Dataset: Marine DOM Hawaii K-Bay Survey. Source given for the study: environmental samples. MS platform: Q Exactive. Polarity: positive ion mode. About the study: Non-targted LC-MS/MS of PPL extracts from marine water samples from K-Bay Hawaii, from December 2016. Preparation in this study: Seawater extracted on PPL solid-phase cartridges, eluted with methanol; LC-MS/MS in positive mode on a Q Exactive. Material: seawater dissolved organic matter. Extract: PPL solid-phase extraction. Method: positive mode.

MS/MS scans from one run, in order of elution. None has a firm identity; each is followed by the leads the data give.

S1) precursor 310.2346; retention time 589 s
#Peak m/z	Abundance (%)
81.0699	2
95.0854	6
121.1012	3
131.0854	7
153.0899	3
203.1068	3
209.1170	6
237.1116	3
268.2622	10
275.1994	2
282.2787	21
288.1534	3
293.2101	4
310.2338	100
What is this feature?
Ion formula probably C16H33NNaO3+. Another ion of the same compound would help confirm this.

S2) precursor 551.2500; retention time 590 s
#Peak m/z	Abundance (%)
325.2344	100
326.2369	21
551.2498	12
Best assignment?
A weak lead: SQMG 14:0, C23H44O11S, [M+Na]+. This scan alone may not settle the call.
Peak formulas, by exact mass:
551.2498: C23H44NaO11S+ (precursor)
325.2344: C17H34NaO4+

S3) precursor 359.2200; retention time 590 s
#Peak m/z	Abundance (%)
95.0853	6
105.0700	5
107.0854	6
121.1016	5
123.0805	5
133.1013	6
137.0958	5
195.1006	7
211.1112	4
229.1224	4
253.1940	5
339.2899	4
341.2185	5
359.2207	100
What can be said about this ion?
Ion formula probably C22H31O4+. This scan alone may not settle the call.
Peak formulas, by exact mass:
359.2207: C22H31O4+ (precursor)
253.1940: C19H25+
229.1224: C15H17O2+
211.1112: C15H15O+
137.0958: C9H13O+
133.1013: C10H13+
123.0805: C8H11O+
121.1016: C9H13+
107.0854: C8H11+
105.0700: C8H9+
95.0853: C7H11+
